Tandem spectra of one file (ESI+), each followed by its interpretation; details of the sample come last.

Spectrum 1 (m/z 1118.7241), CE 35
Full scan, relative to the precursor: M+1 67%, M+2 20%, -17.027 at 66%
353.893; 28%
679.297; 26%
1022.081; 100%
Best ion formula, uncertain: C60H96N9O11+. This ion alone may not settle the call. Some main peaks are unassigned, so the spectrum may be mixed. RT = 16.4 min

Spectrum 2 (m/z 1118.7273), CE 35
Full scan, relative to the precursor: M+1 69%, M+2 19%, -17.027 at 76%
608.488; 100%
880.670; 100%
Best ion formula, uncertain: C60H96N9O11+. This ion alone may not settle the call. RT = 16.5 min

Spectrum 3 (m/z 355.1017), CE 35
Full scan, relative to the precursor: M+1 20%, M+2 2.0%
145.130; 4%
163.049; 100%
Ion formula C16H19O9+; adduct and structure open. This scan alone may not settle the call. Some main peaks are unassigned, so the spectrum may be mixed. RT = 16.6 min

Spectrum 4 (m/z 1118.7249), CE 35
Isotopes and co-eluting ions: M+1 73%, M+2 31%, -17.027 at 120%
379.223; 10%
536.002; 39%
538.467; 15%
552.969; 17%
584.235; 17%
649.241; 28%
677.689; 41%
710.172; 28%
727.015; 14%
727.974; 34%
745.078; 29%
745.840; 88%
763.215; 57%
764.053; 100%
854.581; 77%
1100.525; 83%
Best ion formula, uncertain: C60H96N9O11+. This ion alone may not settle the call. Some main peaks are unassigned, so the spectrum may be mixed. RT = 16.6 min

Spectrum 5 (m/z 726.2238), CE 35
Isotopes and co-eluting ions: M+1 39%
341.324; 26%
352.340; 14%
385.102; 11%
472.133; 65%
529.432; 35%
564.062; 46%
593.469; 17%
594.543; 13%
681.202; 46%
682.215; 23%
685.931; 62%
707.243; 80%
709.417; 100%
Best ion formula, uncertain: C32H40NO18+. This ion alone may not settle the call. Some main peaks are unassigned, so the spectrum may be mixed. RT = 16.6 min

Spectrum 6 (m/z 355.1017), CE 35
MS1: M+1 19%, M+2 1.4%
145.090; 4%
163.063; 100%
Ion formula C16H19O9+; adduct and structure open. This scan alone may not settle the call. Some main peaks are unassigned, so the spectrum may be mixed. RT = 16.6 min

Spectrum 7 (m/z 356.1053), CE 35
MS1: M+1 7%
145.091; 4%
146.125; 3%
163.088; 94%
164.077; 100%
Ion formula C16H19O9+; adduct and structure open. What was isolated is the M+1 isotope of that ion. RT = 16.6 min

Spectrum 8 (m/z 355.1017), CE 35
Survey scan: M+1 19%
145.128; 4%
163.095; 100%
Ion formula C16H19O9+; adduct and structure open. This scan alone may not settle the call. RT = 16.7 min

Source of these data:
Organism listed for the study: Brassica oleracea var. capitata
Acquired on: LTQ-FT (Thermo Fisher Scientific)
Run details: tissue: leaf; cultivar: Hatukoi; organism: Brassica oleracea var. capitata
Study: Comparison of leaf metabolites among cabbage varieties
Accession: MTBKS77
